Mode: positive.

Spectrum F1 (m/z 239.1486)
89.060:999[C4H9O2+] 133.086:499[C6H13O3+] 239.148:124[C10H23O6+ (precursor)] 177.112:53[C8H17O4+ loss of C2H6O2] 130.086:48 151.096:45[C6H15O4+ loss of C4H8O2] 107.070:34
What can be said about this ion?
Likely pentaethylene glycol, OCCOCCOCCOCCOCCO (C10H22O6, [M+H]+). Class: Organooxygen compounds. Confidence 0.90. Elutes at 20.6 min.
Possible structures for C10H22O6 [M+H]+ (probability): pentaethylene glycol, OCCOCCOCCOCCOCCO 0.90; something else 0.10

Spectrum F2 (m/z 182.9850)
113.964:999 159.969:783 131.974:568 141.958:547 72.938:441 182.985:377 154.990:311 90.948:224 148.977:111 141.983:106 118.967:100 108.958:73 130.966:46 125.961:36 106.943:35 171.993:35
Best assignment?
Likely inorganic or metal-containing ion. Confidence 0.80. Elutes at 20.6 min.

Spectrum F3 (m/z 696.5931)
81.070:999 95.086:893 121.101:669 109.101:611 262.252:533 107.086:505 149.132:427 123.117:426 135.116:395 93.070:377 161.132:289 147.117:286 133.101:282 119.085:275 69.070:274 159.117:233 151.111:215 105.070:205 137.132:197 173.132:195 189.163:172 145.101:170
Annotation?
Formula candidates: C45H78NO4+ (score 0.59, explains 100%). Top candidate: [M+NH4]+ of C45H74O4. Under C45H78NO4+: fragment formulas: 262.252 C18H32N+, 189.163 C14H21+, 173.132 C13H17+, 161.132 C12H17+, 159.117 C12H15+, 151.111 C10H15O+, 149.132 C11H17+, 147.117 C11H15+, 145.101 C11H13+, 137.132 C10H17+, 135.116 C10H15+, 133.101 C10H13+, 123.117 C9H15+, 121.101 C9H13+, 119.085 C9H11+, 109.101 C8H13+, 107.086 C8H11+, 105.070 C8H9+, 95.086 C7H11+, 93.070 C7H9+, 81.070 C6H9+, 69.070 C5H9+. Elutes at 20.7 min.

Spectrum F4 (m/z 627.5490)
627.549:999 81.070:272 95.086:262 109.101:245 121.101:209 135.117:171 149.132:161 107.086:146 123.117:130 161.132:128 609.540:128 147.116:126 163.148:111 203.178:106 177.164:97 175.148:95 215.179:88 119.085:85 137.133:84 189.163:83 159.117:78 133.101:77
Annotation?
Precursor loses H2O to 609.540. Formula candidates: C45H71O+ (score 0.73, explains 92%). Under C45H71O+: assigned ions: 609.540 C45H69+, 215.179 C16H23+, 189.163 C14H21+, 177.164 C13H21+, 175.148 C13H19+, 163.148 C12H19+, 161.132 C12H17+, 159.117 C12H15+, 149.132 C11H17+, 147.116 C11H15+, 137.133 C10H17+, 135.117 C10H15+, 133.101 C10H13+, 123.117 C9H15+, 121.101 C9H13+, 119.085 C9H11+, 109.101 C8H13+, 107.086 C8H11+, 95.086 C7H11+, 81.070 C6H9+. Elutes at 20.7 min.

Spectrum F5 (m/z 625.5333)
625.535:999[C45H69O+ (precursor)] 81.070:197[C6H9+] 95.086:194[C7H11+] 109.101:184[C8H13+] 121.101:158[C9H13+] 135.117:131[C10H15+] 149.132:126[C11H17+] 107.086:125[C8H11+] 123.117:123[C9H15+] 147.116:119[C11H15+] 607.525:102[C45H67+ loss of H2O] 69.070:96[C5H9+] 159.117:95[C12H15+] 161.132:92[C12H17+] 133.101:89[C10H13+] 93.070:86[C7H9+] 175.148:83[C13H19+] 163.148:83[C12H19+] 187.147:71[C14H19+] 119.086:70[C9H11+] 189.164:68[C14H21+] 173.132:68[C13H17+]
Annotation?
Best ion formula, uncertain: C45H69O+. Confidence 0.58. Elutes at 20.8 min.

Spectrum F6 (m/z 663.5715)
495.266:999 95.086:552[C7H11+] 81.070:482[C6H9+] 607.390:441 645.564:356 663.565:353[C45H75O3+ (precursor)] 109.101:341[C8H13+] 439.201:335 123.117:322[C9H15+] 551.325:321 135.117:303[C10H15+] 121.101:288[C9H13+] 149.132:268[C11H17+] 163.148:247[C12H19+] 147.117:227[C11H15+] 175.148:208[C13H19+] 177.164:204[C13H21+] 107.086:200[C8H11+] 161.132:191[C12H17+] 189.163:176[C14H21+] 159.117:171[C12H15+] 133.101:163[C10H13+]
What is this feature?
Best ion formula, uncertain: C45H75O3+. Confidence 0.59. Elutes at 20.8 min.

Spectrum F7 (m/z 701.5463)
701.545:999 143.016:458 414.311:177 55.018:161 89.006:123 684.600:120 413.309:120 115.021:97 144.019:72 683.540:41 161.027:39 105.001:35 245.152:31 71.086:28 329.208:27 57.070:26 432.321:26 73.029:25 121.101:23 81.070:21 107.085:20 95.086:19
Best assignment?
Best ion formula, uncertain: C45H74NaO4+. This ion alone may not settle the call. Elutes at 20.8 min.

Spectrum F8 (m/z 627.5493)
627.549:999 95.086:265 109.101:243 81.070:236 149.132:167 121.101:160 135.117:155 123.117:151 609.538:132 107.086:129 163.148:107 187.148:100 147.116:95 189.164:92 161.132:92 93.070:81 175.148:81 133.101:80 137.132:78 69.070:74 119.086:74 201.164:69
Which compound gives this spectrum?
Precursor loses H2O to 609.538. Formula candidates: C45H71O+ (score 0.80, explains 96%). Under C45H71O+: fragment formulas: 609.538 C45H69+, 201.164 C15H21+, 189.164 C14H21+, 187.148 C14H19+, 175.148 C13H19+, 163.148 C12H19+, 161.132 C12H17+, 149.132 C11H17+, 147.116 C11H15+, 137.132 C10H17+, 135.117 C10H15+, 133.101 C10H13+, 123.117 C9H15+, 121.101 C9H13+, 119.086 C9H11+, 109.101 C8H13+, 107.086 C8H11+, 95.086 C7H11+, 93.070 C7H9+, 81.070 C6H9+, 69.070 C5H9+. Elutes at 20.9 min.

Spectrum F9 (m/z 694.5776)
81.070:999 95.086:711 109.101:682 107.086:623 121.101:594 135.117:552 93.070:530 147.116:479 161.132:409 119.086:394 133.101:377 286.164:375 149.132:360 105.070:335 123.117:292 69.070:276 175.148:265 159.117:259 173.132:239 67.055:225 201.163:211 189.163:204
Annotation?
Fragments with one fitting formula: 173.132 C13H17+, 161.132 C12H17+, 159.117 C12H15+, 149.132 C11H17+, 147.116 C11H15+, 135.117 C10H15+, 133.101 C10H13+, 123.117 C9H15+, 121.101 C9H13+, 119.086 C9H11+, 109.101 C8H13+, 107.086 C8H11+, 105.070 C8H9+, 95.086 C7H11+, 93.070 C7H9+, 81.070 C6H9+, 67.055 C5H7+. Formula candidates: C45H76NO4+ (score 0.42, explains 91%). Elutes at 20.9 min.

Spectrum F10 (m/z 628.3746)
628.375:999[C38H50N3O5+ (precursor)] 95.086:233[C7H11+] 81.070:218[C6H9+] 109.101:195[C8H13+] 516.248:166[C30H34N3O5+] 121.101:153[C9H13+] 135.116:146[C10H15+] 149.132:135[C11H17+] 610.540:125 123.117:119[C9H15+] 107.086:115[C8H11+] 161.132:91[C12H17+] 69.070:87[C5H9+] 93.070:84[C7H9+] 119.085:83[C9H11+] 147.116:80[C11H15+] 163.148:80[C12H19+] 159.117:74[C12H15+] 133.101:60[C10H13+] 175.148:60[C13H19+] 137.132:59[C10H17+] 83.086:54[C6H11+]
Annotation?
Likely Bemotrizinol, CCCCC(CC)COc1ccc(-c2nc(-c3ccc(OC)cc3)nc(-c3ccc(OCC(CC)CCCC)cc3O)n2)c(O)c1 (C38H49N3O5, [M+H]+). Confidence 0.70. Elutes at 20.9 min.
Possible structures for C38H49N3O5 [M+H]+ (probability): Bemotrizinol, CCCCC(CC)COc1ccc(-c2nc(-c3ccc(OC)cc3)nc(-c3ccc(OCC(CC)CCCC)cc3O)n2)c(O)c1 0.70; something else 0.30

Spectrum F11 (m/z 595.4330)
319.224:999[C18H32NaO3+] 317.208:773[C18H30NaO3+] 595.429:212[C36H60NaO5+ (precursor)] 301.213:128[C18H30NaO2+] 299.198:74[C18H28NaO2+]
What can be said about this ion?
C36H60NaO5+; most likely C36H60O5 as [M+Na]+. No structure assigned. Confidence 0.82. Elutes at 21.0 min.

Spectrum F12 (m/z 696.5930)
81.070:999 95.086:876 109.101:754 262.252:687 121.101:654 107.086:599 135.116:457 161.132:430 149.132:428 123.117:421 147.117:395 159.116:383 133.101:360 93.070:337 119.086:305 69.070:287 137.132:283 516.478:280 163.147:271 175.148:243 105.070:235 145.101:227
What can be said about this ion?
Formula candidates: C45H78NO4+ (score 0.58, explains 92%). Top candidate: [M+NH4]+ of C45H74O4. Under C45H78NO4+: assigned ions: 516.478 C34H62NO2+, 262.252 C18H32N+, 175.148 C13H19+, 163.147 C12H19+, 161.132 C12H17+, 159.116 C12H15+, 149.132 C11H17+, 147.117 C11H15+, 145.101 C11H13+, 137.132 C10H17+, 135.116 C10H15+, 133.101 C10H13+, 123.117 C9H15+, 121.101 C9H13+, 119.086 C9H11+, 109.101 C8H13+, 107.086 C8H11+, 105.070 C8H9+, 95.086 C7H11+, 93.070 C7H9+, 81.070 C6H9+, 69.070 C5H9+. Elutes at 21.0 min.

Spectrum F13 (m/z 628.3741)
628.374:999[C38H50N3O5+ (precursor)] 516.248:184[C30H34N3O5+] 95.086:110[C7H11+] 81.070:105[C6H9+] 109.101:89[C8H13+] 121.101:73[C9H13+] 149.132:70[C11H17+] 404.123:68[C22H18N3O5+] 107.086:59[C8H11+] 123.117:57[C9H15+] 135.117:51[C10H15+] 147.116:45[C11H15+] 610.540:43 93.070:42[C7H9+] 161.132:42[C12H17+] 133.101:40[C10H13+] 163.148:38[C12H19+] 119.086:35[C9H11+] 189.163:35[C14H21+] 173.132:35[C13H17+] 175.148:33[C13H19+] 137.132:31[C10H17+]
Which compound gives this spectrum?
Likely Bemotrizinol, CCCCC(CC)COc1ccc(-c2nc(-c3ccc(OC)cc3)nc(-c3ccc(OCC(CC)CCCC)cc3O)n2)c(O)c1 (C38H49N3O5, [M+H]+). Confidence 0.71. Elutes at 21.1 min.
Possible structures for C38H49N3O5 [M+H]+ (probability): Bemotrizinol, CCCCC(CC)COc1ccc(-c2nc(-c3ccc(OC)cc3)nc(-c3ccc(OCC(CC)CCCC)cc3O)n2)c(O)c1 0.71; something else 0.29

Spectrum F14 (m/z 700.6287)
143.016:999[C6H7O2S+] 413.308:878 683.599:340[C42H83O4S+ loss of NH3] 55.018:237[C3H3O+] 89.006:220[C3H5OS+] 115.021:177[C5H7OS+] 161.026:128 105.001:111[C3H5O2S+] 431.317:66 71.086:57[C5H11+] 57.070:47[C4H9+] 73.029:45[C3H5O2+] 97.101:41[C7H13+] 430.305:33
What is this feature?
Best ion formula, uncertain: C42H86NO4S+. Confidence 0.57. Elutes at 21.1 min.
Possible structures for C42H82O4S [M+NH4]+ (probability): octadecyl 3-(3-octadecoxy-3-oxopropyl)sulfanylpropanoate, CCCCCCCCCCCCCCCCCCOC(=O)CCSCCC(=O)OCCCCCCCCCCCCCCCCCC 0.30; CC(C)CCCCCCCCCCCCCCCOC(=O)CCSCCC(=O)OCCCCCCCCCCCCCCCC(C)C 0.12; CCCCCCCCC(CCCCCCCC)COC(=O)CCSCCC(=O)OCC(CCCCCCCC)CCCCCCCC 0.06; something else 0.52

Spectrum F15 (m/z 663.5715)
495.265:999 95.086:637[C7H11+] 81.070:627[C6H9+] 109.101:607[C8H13+] 645.561:485[C45H73O2+ loss of H2O] 149.132:476[C11H17+] 121.101:417[C9H13+] 607.390:413 135.117:404[C10H15+] 107.086:356[C8H11+] 551.327:329 147.116:269[C11H15+] 439.203:268 93.070:261[C7H9+] 163.149:260[C12H19+] 161.132:258[C12H17+] 123.117:254[C9H15+] 137.132:238[C10H17+] 203.180:237[C15H23+] 133.101:205[C10H13+] 177.163:188[C13H21+] 627.548:188[C45H71O+ loss of 2 H2O]
Which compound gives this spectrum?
Best ion formula, uncertain: C45H75O3+. Confidence 0.59. Elutes at 21.2 min.

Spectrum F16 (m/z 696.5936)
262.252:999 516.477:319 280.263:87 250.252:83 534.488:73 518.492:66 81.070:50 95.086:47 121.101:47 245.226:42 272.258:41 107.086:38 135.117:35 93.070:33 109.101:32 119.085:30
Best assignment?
Fragments with one fitting formula: 81.070 C6H9+. Formula candidates: C45H78NO4+ (score 0.50, explains 100%). Elutes at 21.2 min.

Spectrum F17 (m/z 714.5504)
262.252:999[C18H32N+] 534.487:448[C34H64NO3+] 696.539:419[C40H74NO8+ loss of H2O] 516.476:231[C34H62NO2+] 280.262:95 250.252:83[C17H32N+] 518.493:46[C34H64NO2+] 272.258:45[C16H34NO2+] 67.055:38 233.227:36 107.086:36 121.101:32 135.117:31 81.070:30
What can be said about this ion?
C40H76NO9+; most likely C40H75NO9 as [M+H]+. No structure assigned. Class: Sphingolipids. Confidence 0.96. Elutes at 21.2 min.

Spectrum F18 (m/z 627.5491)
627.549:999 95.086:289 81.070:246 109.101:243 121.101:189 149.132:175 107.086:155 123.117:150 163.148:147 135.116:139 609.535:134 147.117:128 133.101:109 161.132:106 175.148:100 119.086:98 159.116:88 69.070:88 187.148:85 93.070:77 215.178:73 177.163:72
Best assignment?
Formula candidates: C45H71O+ (score 0.70, explains 87%). Under C45H71O+: main product ions: 187.148 C14H19+, 177.163 C13H21+, 175.148 C13H19+, 163.148 C12H19+, 161.132 C12H17+, 159.116 C12H15+, 149.132 C11H17+, 147.117 C11H15+, 135.116 C10H15+, 133.101 C10H13+, 123.117 C9H15+, 121.101 C9H13+, 119.086 C9H11+, 109.101 C8H13+, 107.086 C8H11+, 95.086 C7H11+, 93.070 C7H9+, 81.070 C6H9+, 69.070 C5H9+. Elutes at 21.2 min.

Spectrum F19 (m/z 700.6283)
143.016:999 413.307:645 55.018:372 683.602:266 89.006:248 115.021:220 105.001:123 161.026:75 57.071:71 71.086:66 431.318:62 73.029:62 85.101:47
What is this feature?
Precursor loses NH3 to 683.602. Fragments with one fitting formula: 73.029 C3H5O2+. Elutes at 21.3 min.

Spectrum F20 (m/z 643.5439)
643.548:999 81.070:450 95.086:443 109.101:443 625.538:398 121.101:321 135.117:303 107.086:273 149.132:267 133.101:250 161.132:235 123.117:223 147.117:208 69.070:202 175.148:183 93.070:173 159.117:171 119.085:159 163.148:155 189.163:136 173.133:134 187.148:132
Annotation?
Formula candidates: C45H71O2+ (score 0.75, explains 89%). Under C45H71O2+: main product ions: 189.163 C14H21+, 187.148 C14H19+, 175.148 C13H19+, 173.133 C13H17+, 163.148 C12H19+, 161.132 C12H17+, 159.117 C12H15+, 149.132 C11H17+, 147.117 C11H15+, 135.117 C10H15+, 133.101 C10H13+, 123.117 C9H15+, 121.101 C9H13+, 119.085 C9H11+, 109.101 C8H13+, 107.086 C8H11+, 95.086 C7H11+, 93.070 C7H9+, 81.070 C6H9+, 69.070 C5H9+. Elutes at 21.3 min.

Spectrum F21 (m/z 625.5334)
625.534:999[C45H69O+ (precursor)] 109.101:269[C8H13+] 81.070:268[C6H9+] 95.086:239[C7H11+] 121.101:216[C9H13+] 135.117:194[C10H15+] 107.086:172[C8H11+] 123.117:141[C9H15+] 93.070:135[C7H9+] 149.132:134[C11H17+] 147.117:129[C11H15+] 161.132:125[C12H17+] 133.101:115[C10H13+] 159.117:112[C12H15+] 163.148:106[C12H19+] 175.148:103[C13H19+] 189.163:99[C14H21+] 119.085:93[C9H11+] 69.070:82[C5H9+] 173.132:81[C13H17+] 177.163:79[C13H21+] 215.179:77[C16H23+]
Identity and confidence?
Best ion formula, uncertain: C45H69O+. Confidence 0.58. Elutes at 21.3 min.

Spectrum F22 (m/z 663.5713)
495.265:999 95.086:549[C7H11+] 607.389:437 81.070:406[C6H9+] 109.101:404[C8H13+] 645.564:377 121.101:325[C9H13+] 135.117:319[C10H15+] 551.326:305 149.132:302[C11H17+] 439.203:295 123.117:268[C9H15+] 107.086:253[C8H11+] 147.116:200[C11H15+] 161.132:185[C12H17+] 133.101:172[C10H13+] 68.036:169 627.547:168[C45H71O+ loss of 2 H2O] 159.117:162[C12H15+] 203.179:156[C15H23+] 119.085:154[C9H11+] 137.132:144[C10H17+]
What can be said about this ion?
Best ion formula, uncertain: C45H75O3+. Confidence 0.59. Elutes at 21.4 min.

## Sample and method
Organism: Solanum
Instrument: Q Exactive Plus
Preparation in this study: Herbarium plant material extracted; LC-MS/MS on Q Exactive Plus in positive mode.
Material: herbarium plant specimen
Method: positive mode, Q Exactive Plus
Data set: RFA Herbarium Solanum samples 2018
Repository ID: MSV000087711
